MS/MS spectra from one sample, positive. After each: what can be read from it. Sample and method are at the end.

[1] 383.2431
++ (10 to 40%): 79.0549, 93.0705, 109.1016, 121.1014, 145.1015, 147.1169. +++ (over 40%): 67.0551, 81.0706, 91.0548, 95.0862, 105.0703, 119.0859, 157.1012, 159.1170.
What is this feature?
Ion C21H35O6+, likely [M+H]+ of C21H34O6; structure open. Likely class: Prenol lipids. Estimated probability 0.75. CE 27.5.
Assigned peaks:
- 159.1170 C12H15+
- 157.1012 C12H13+
- 147.1169 C11H15+
- 145.1015 C11H13+
- 121.1014 C9H13+
- 119.0859 C9H11+
- 109.1016 C8H13+
- 105.0703 C8H9+
- 95.0862 C7H11+
- 93.0705 C7H9+
- 91.0548 C7H7+
- 81.0706 C6H9+
- 79.0549 C6H7+
- 67.0551 C5H7+

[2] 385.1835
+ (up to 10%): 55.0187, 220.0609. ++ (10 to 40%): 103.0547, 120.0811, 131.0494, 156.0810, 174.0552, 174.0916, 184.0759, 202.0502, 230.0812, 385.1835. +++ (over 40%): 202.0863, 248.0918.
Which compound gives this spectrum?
Low-mass fragments fit 156.0810 C11H10N+, 120.0811 C8H10N+, 103.0547 C8H7+. CE 27.5.

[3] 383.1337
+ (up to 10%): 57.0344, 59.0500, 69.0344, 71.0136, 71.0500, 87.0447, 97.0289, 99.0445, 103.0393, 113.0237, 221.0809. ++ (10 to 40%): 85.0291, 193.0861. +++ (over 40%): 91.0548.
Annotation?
Ion C18H23O9+, likely [M+H]+ of C18H22O9; structure open. Estimated probability 0.80. CE 27.5.
Assigned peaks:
- 221.0809 C12H13O4+
- 193.0861 C11H13O3+
- 99.0445 C5H7O2+
- 97.0289 C5H5O2+
- 91.0548 C7H7+
- 87.0447 C4H7O2+
- 85.0291 C4H5O2+
- 71.0500 C4H7O+
- 71.0136 C3H3O2+
- 57.0344 C3H5O+

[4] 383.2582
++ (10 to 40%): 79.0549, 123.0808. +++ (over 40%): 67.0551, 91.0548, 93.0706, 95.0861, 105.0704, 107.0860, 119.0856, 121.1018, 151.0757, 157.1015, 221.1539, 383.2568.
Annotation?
Ion C25H35O3+, likely [M+H]+ of C25H34O3; structure open. Estimated probability 0.73. CE 27.5.
Assigned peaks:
- 383.2568 precursor
- 221.1539 C14H21O2+
- 157.1015 C12H13+
- 151.0757 C9H11O2+
- 123.0808 C8H11O+
- 121.1018 C9H13+
- 119.0856 C9H11+
- 107.0860 C8H11+
- 105.0704 C8H9+
- 95.0861 C7H11+
- 93.0706 C7H9+
- 91.0548 C7H7+
- 79.0549 C6H7+
- 67.0551 C5H7+
Possible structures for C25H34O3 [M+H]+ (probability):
- 5,6-epoxy-3-hydroxy-5,6-dihydro-12'-apo-beta-caroten-12'-al, CC(C=O)=CC=CC=C(C)C=CC=C(C)C=CC12OC1(C)CC(O)CC2(C)C (0.25)
- CC(C=O)=CC=CC=C(C)C=CC=C(C)C=C=C1C(C)(C)CC(O)CC1(C)O (0.04)
- CC(C=CC=C(C)C=CC1=C(C)C(=O)C(O)CC1(C)C)=CC=CC=C(C)CO (in silico) (0.03)
- not listed (0.68)

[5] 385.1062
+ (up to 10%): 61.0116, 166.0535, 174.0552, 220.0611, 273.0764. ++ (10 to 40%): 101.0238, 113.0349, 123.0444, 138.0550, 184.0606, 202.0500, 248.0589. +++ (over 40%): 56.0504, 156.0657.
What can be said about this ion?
Low-mass fragments fit 156.0657 C7H10NO3+, 138.0550 C7H8NO2+, 123.0444 C7H7O2+, 113.0349 C4H5N2O2+, 101.0238 C4H5O3+. CE 27.5.

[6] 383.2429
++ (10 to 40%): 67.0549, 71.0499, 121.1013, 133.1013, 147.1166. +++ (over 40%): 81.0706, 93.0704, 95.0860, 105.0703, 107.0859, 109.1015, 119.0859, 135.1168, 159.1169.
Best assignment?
Ion C21H35O6+, likely [M+H]+ of C21H34O6; structure open. Estimated probability 0.76. CE 27.5.
Assigned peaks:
- 159.1169 C12H15+
- 147.1166 C11H15+
- 135.1168 C10H15+
- 133.1013 C10H13+
- 121.1013 C9H13+
- 119.0859 C9H11+
- 109.1015 C8H13+
- 107.0859 C8H11+
- 105.0703 C8H9+
- 95.0860 C7H11+
- 93.0704 C7H9+
- 81.0706 C6H9+
- 71.0499 C4H7O+
- 67.0549 C5H7+

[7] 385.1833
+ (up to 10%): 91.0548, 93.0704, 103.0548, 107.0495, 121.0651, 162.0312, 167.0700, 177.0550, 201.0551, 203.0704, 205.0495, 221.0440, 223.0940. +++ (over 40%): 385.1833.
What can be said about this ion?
Low-mass fragments fit 121.0651 C8H9O+, 107.0495 C7H7O+, 103.0548 C8H7+, 93.0704 C7H9+, 91.0548 C7H7+. CE 27.5.

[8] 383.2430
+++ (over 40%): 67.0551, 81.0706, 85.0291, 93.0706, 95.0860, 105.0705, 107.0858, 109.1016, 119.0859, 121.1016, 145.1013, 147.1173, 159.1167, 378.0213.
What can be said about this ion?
Ion C21H35O6+, likely [M+H]+ of C21H34O6; structure open. Estimated probability 0.75. CE 27.5.
Assigned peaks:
- 159.1167 C12H15+
- 147.1173 C11H15+
- 145.1013 C11H13+
- 121.1016 C9H13+
- 119.0859 C9H11+
- 109.1016 C8H13+
- 107.0858 C8H11+
- 105.0705 C8H9+
- 95.0860 C7H11+
- 93.0706 C7H9+
- 85.0291 C4H5O2+
- 81.0706 C6H9+
- 67.0551 C5H7+

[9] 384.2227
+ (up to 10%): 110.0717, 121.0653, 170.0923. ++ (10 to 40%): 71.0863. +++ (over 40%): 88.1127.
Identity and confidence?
Low-mass fragments fit 110.0717 C5H8N3+, 88.1127 C5H14N+. Formula candidates: C16H34NO9+ (score 0.48, explains 41%). CE 27.5.

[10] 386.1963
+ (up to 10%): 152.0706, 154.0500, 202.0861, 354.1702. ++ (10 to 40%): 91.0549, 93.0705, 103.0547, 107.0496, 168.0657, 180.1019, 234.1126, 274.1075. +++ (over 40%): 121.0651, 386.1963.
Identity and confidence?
Ion C22H28NO5+, likely [M+H]+ of C22H27NO5; structure open. Estimated probability 0.83. CE 27.5.
Assigned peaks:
- 386.1963 precursor
- 354.1702 C21H24NO4+ (CH4O lost)
- 274.1075 C15H16NO4+
- 234.1126 C13H16NO3+
- 202.0861 C12H12NO2+
- 180.1019 C10H14NO2+
- 168.0657 C8H10NO3+
- 154.0500 C7H8NO3+
- 152.0706 C8H10NO2+
- 121.0651 C8H9O+
- 107.0496 C7H7O+
- 103.0547 C8H7+
- 93.0705 C7H9+
- 91.0549 C7H7+

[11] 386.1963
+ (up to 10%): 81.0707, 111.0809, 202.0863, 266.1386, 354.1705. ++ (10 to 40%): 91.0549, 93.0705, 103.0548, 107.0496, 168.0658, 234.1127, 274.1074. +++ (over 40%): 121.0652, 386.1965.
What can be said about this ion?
Ion C22H28NO5+, likely [M+H]+ of C22H27NO5; structure open. Estimated probability 0.83. CE 27.5.
Assigned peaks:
- 386.1965 precursor
- 354.1705 C21H24NO4+ (CH4O lost)
- 274.1074 C15H16NO4+
- 266.1386 C14H20NO4+
- 234.1127 C13H16NO3+
- 202.0863 C12H12NO2+
- 168.0658 C8H10NO3+
- 121.0652 C8H9O+
- 111.0809 C7H11O+
- 107.0496 C7H7O+
- 103.0548 C8H7+
- 93.0705 C7H9+
- 91.0549 C7H7+
- 81.0707 C6H9+

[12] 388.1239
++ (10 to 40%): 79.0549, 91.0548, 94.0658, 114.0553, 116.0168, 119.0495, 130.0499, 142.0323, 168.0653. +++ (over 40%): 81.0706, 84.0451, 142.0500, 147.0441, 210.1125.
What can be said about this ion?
Low-mass fragments fit 168.0653 C8H10NO3+, 142.0500 C6H8NO3+, 130.0499 C5H8NO3+, 114.0553 C5H8NO2+, 91.0548 C7H7+. CE 27.5.

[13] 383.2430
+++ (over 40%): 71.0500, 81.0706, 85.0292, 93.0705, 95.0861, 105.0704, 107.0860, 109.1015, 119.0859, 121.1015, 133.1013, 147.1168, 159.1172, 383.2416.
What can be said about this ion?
Ion C21H35O6+, likely [M+H]+ of C21H34O6; structure open. Estimated probability 0.77. CE 27.5.
Assigned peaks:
- 383.2416 precursor
- 159.1172 C12H15+
- 147.1168 C11H15+
- 133.1013 C10H13+
- 121.1015 C9H13+
- 119.0859 C9H11+
- 109.1015 C8H13+
- 107.0860 C8H11+
- 105.0704 C8H9+
- 95.0861 C7H11+
- 93.0705 C7H9+
- 85.0292 C4H5O2+
- 81.0706 C6H9+
- 71.0500 C4H7O+

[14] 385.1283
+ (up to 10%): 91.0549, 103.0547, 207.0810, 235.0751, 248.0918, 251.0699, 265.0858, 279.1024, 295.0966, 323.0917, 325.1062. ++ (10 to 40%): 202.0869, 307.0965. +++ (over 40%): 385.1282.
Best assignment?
Low-mass fragments fit 103.0547 C8H7+. CE 27.5.

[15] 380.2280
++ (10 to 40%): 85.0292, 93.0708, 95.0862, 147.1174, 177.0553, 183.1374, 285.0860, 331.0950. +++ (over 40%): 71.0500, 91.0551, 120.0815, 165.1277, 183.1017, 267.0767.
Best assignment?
Ion formula probably C17H34NO8+. Estimated probability 0.82. CE 27.5.
Assigned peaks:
- 183.1374 C11H19O2+
- 183.1017 C10H15O3+
- 177.0553 C10H9O3+
- 165.1277 C11H17O+
- 147.1174 C11H15+
- 95.0862 C7H11+
- 93.0708 C7H9+
- 91.0551 C7H7+
- 85.0292 C4H5O2+
- 71.0500 C4H7O+

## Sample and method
Study organism: Persicaria chinensis
MS platform: Q Exactive
Project: Reference metabolome of Persicaria chinensis, several tissues, redundant spectra removed
